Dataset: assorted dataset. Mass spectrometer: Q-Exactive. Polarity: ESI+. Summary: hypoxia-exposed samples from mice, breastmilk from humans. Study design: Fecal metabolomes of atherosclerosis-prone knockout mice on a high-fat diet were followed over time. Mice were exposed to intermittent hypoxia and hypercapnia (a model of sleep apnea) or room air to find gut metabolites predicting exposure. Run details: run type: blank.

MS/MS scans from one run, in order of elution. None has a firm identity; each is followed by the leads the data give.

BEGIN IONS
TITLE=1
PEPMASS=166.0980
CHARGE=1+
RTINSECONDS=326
124.087 999 C6H10N3+ (C2H2O lost)
125.083 654
166.098 623 precursor
120.081 432
83.061 256 C4H7N2+ (C4H5NO lost)
125.072 242 C6H9N2O+ (C2H3N lost)
126.067 153 C5H8N3O+ (C3H4 lost)
148.087 151 C8H10N3+ (H2O lost)
150.067 105 C7H8N3O+ (CH4 lost)
149.071 103 C8H9N2O+ (NH3 lost)
59.061 88 C2H7N2+ (C6H5NO lost)
149.083 83
84.045 67 C4H6NO+ (C4H6N2 lost)
107.061 57 C6H7N2+ (C2H5NO lost)
121.085 50
109.076 46 C6H9N2+ (C2H3NO lost)
126.078 44
126.056 37
126.103 37
123.092 36
125.108 35
126.086 34
107.049 31
127.051 28
97.076 27
108.081 26
121.077 26
67.029 26
131.050 24
149.091 21
84.960 21
126.092 20
122.072 20
END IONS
Ion C8H12N3O+, likely [M+H]+ of C8H11N3O; structure open.
Ranked candidates for C8H11N3O [M+H]+: N-(2,5-dimethylpyrimidin-4-yl)acetamide, CC(=O)Nc1nc(C)ncc1C (in silico): 0.09 | CC(=O)Nc1cnc(C)nc1C (in silico): 0.04 | CC(=O)Nc1nc(C)cnc1C (in silico): 0.04 | other: 0.83

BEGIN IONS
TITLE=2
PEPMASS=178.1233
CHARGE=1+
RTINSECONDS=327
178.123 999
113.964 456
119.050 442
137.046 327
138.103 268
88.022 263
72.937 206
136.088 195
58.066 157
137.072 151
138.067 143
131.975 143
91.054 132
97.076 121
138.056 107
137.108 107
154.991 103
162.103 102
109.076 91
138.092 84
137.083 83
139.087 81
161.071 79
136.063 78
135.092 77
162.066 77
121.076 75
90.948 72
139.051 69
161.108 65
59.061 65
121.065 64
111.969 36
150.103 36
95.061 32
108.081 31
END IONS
Best ion formula, uncertain: C11H16NO+.

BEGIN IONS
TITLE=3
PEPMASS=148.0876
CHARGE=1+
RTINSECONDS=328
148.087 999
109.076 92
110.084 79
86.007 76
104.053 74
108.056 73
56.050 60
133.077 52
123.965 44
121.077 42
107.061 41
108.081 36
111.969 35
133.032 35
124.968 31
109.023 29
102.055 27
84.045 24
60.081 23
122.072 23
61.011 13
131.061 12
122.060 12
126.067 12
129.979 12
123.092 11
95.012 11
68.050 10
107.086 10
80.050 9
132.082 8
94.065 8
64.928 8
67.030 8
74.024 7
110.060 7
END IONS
Best ion formula, uncertain: C8H10N3+. Another ion of the same compound would help confirm this.
